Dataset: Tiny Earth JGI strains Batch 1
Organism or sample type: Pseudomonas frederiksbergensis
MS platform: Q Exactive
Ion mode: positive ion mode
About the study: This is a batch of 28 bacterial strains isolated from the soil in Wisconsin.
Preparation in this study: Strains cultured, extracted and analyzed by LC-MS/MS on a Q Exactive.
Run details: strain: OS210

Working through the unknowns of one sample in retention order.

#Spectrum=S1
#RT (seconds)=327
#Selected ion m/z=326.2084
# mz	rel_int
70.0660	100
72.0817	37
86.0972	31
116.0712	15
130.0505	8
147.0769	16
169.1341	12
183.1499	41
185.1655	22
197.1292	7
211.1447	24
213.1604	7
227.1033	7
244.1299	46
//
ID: Ion C16H28N3O4+, likely [M+H]+ of C16H27N3O4; structure open. Confidence 0.90.
Ranked candidates for C16H27N3O4 [M+H]+: Pro-Ile-Pro, CCC(C)C(NC(=O)C1CCCN1)C(=O)N1CCCC1C(=O)O: 33%; Pro-Leu-Pro, CC(C)CC(NC(=O)C1CCCN1)C(=O)N1CCCC1C(=O)O: 7%; Ile-Pro-Pro, CCC(C)C(N)C(=O)N1CCCC1C(=O)N1CCCC1C(=O)O: 4%; something else: 56%
Assigned peaks: m/z 244.1299 C10H18N3O4+ (C6H10 lost); m/z 227.1033 C10H15N2O4+ (C6H13N lost); m/z 213.1604 C11H21N2O2+; m/z 211.1447 C11H19N2O2+; m/z 197.1292 C10H17N2O2+; m/z 185.1655 C10H21N2O+; m/z 183.1499 C10H19N2O+; m/z 169.1341 C9H17N2O+; m/z 147.0769 C5H11N2O3+; m/z 130.0505 C5H8NO3+; m/z 116.0712 C5H10NO2+; m/z 86.0972 C5H12N+; m/z 72.0817 C4H10N+; m/z 70.0660 C4H8N+

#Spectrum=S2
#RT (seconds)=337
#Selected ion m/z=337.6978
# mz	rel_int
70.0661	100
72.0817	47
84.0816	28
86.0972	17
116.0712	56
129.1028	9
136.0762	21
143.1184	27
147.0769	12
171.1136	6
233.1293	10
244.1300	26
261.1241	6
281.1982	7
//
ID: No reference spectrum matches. Formula: undetermined. Small ions: 136.0762 C8H10NO+, 129.1028 C6H13N2O+, 116.0712 C5H10NO2+, 86.0972 C5H12N+. Commonly read as 136.0762 (tyrosine immonium), 86.0972 (leucine or isoleucine immonium), though other structures fit.

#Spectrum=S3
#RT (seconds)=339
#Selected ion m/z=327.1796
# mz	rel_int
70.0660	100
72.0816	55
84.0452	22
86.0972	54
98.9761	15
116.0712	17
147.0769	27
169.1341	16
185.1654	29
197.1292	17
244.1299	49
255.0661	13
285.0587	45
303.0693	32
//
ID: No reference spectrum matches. Formula: undetermined. Small ions: 169.1341 C9H17N2O+, 147.0769 C5H11N2O3+, 116.0712 C5H10NO2+, 86.0972 C5H12N+, 84.0452 C4H6NO+. Commonly read as 86.0972 (leucine or isoleucine immonium), 84.0452 (glutamate or glutamine fragment), though other structures fit.

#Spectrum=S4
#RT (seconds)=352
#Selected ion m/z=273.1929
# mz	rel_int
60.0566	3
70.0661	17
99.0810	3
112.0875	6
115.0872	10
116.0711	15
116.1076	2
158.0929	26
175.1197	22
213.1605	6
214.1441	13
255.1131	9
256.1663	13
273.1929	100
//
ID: [M+H]+ of C12H24N4O3; a weak lead is Arg-C6:0, CCCCCC(=O)NC(CCCNC(=N)N)C(=O)O or something close to it. The candidate was generated in silico. Likely class: Carboxylic acids and derivatives. Confidence 0.65.
Ranked candidates for C12H24N4O3 [M+H]+: Arg-C6:0, CCCCCC(=O)NC(CCCNC(=N)N)C(=O)O (in silico): 65%; something else: 35%
Assigned peaks: m/z 273.1929 precursor; m/z 256.1663 C12H22N3O3+ (NH3 lost); m/z 214.1441 C11H20NO3+ (CH5N3 lost); m/z 213.1605 C11H21N2O2+ (CH4N2O lost); m/z 175.1197 C6H15N4O2+ (C6H10O lost); m/z 158.0929 C6H12N3O2+; m/z 116.1076 C6H14NO+; m/z 116.0711 C5H10NO2+; m/z 115.0872 C5H11N2O+; m/z 112.0875 C5H10N3+; m/z 99.0810 C6H11O+; m/z 70.0661 C4H8N+

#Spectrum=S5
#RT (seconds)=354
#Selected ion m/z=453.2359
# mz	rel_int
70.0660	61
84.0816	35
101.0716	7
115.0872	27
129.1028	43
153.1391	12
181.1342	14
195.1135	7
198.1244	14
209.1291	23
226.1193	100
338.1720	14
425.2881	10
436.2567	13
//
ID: Ion C21H33N4O7+, likely [M+H]+ of C21H32N4O7; structure open. This scan alone may not settle the call. Confidence 0.79.
Assigned peaks: m/z 338.1720 C16H24N3O5+; m/z 226.1193 C10H16N3O3+; m/z 209.1291 C11H17N2O2+; m/z 198.1244 C9H16N3O2+; m/z 195.1135 C10H15N2O2+; m/z 181.1342 C10H17N2O+; m/z 153.1391 C9H17N2+; m/z 129.1028 C6H13N2O+; m/z 115.0872 C5H11N2O+; m/z 101.0716 C4H9N2O+; m/z 84.0816 C5H10N+; m/z 70.0660 C4H8N+

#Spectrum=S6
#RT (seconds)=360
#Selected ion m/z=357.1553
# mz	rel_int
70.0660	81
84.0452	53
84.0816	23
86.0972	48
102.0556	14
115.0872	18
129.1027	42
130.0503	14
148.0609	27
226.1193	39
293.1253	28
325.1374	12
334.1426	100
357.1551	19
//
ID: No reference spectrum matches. Formula: undetermined. Small ions: 148.0609 C5H10NO4+, 130.0503 C5H8NO3+, 129.1027 C6H13N2O+, 115.0872 C5H11N2O+, 102.0556 C4H8NO2+, 86.0972 C5H12N+, 84.0816 C5H10N+, 84.0452 C4H6NO+. Commonly read as 86.0972 (leucine or isoleucine immonium), 84.0816 (lysine or pipecolate immonium), 84.0452 (glutamate or glutamine fragment), though other structures fit.

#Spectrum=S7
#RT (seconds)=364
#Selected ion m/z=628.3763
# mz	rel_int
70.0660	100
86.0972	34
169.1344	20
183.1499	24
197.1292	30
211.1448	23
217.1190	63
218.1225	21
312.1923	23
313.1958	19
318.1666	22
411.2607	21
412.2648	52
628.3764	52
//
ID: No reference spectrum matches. Formula: undetermined. Small ions: 169.1344 C9H17N2O+, 86.0972 C5H12N+. Commonly read as 86.0972 (leucine or isoleucine immonium), though other structures fit.

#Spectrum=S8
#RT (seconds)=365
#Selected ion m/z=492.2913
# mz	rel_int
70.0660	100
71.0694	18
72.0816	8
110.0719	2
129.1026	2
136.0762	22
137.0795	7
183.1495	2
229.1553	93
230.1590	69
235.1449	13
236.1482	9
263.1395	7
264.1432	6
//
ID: Ion formula probably C25H39N4O6+. What was isolated is the M+1 isotope of that ion. Confidence 0.87.

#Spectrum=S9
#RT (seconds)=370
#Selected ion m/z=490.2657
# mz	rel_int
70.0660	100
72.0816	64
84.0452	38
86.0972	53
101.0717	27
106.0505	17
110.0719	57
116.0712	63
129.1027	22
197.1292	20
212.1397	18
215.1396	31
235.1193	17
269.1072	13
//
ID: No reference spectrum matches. Formula: undetermined. Small ions: 129.1027 C6H13N2O+, 116.0712 C5H10NO2+, 110.0719 C5H8N3+, 106.0505 C3H8NO3+, 101.0717 C4H9N2O+, 86.0972 C5H12N+, 84.0452 C4H6NO+. Commonly read as 110.0719 (histidine immonium), 86.0972 (leucine or isoleucine immonium), 84.0452 (glutamate or glutamine fragment), though other structures fit.

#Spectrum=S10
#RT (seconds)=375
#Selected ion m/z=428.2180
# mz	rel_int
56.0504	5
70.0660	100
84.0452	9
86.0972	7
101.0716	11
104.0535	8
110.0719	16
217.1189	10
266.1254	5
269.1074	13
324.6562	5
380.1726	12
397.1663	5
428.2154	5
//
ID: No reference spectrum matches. Formula: undetermined. Small ions: 110.0719 C5H8N3+, 101.0716 C4H9N2O+, 86.0972 C5H12N+, 84.0452 C4H6NO+. Commonly read as 110.0719 (histidine immonium), though other structures fit.

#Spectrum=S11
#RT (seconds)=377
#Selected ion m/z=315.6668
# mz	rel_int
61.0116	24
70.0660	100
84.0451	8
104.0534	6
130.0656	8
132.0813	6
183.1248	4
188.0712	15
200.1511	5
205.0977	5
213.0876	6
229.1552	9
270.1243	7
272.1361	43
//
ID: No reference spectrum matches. Formula: undetermined. Small ions: 84.0451 C4H6NO+.

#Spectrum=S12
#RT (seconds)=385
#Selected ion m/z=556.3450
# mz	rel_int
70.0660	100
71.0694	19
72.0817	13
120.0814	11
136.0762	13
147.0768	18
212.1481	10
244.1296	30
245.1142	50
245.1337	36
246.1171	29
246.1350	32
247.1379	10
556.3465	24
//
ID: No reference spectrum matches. Formula: undetermined. Small ions: 147.0768 C5H11N2O3+, 136.0762 C8H10NO+, 120.0814 C8H10N+.

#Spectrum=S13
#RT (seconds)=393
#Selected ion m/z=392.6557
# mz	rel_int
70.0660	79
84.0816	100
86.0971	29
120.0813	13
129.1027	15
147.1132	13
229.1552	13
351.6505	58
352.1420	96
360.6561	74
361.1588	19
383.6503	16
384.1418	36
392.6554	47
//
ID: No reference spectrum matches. Formula: undetermined. Small ions: 147.1132 C6H15N2O2+, 129.1027 C6H13N2O+, 120.0813 C8H10N+, 86.0971 C5H12N+, 84.0816 C5H10N+. Commonly read as 86.0971 (leucine or isoleucine immonium), 84.0816 (lysine or pipecolate immonium), though other structures fit.

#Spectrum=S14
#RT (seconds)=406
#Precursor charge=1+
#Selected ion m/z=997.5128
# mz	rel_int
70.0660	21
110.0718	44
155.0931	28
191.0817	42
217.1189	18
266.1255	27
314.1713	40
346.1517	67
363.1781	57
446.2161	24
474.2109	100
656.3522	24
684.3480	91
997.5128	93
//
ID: Ion formula probably C46H69N12O13+. Confidence 0.57.
Assigned peaks: m/z 997.5128 precursor; m/z 266.1255 C11H16N5O3+; m/z 217.1189 C9H17N2O4+; m/z 191.0817 C10H11N2O2+; m/z 155.0931 C6H11N4O+; m/z 110.0718 C5H8N3+; m/z 70.0660 C4H8N+

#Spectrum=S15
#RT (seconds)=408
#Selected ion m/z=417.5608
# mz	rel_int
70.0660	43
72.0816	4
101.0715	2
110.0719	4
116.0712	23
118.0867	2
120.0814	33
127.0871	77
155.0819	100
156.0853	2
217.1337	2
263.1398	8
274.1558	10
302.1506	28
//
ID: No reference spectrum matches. Formula: undetermined. Small ions: 155.0819 C7H11N2O2+, 127.0871 C6H11N2O+, 120.0814 C8H10N+, 116.0712 C5H10NO2+. Commonly read as 120.0814 (phenylalanine immonium), though other structures fit.
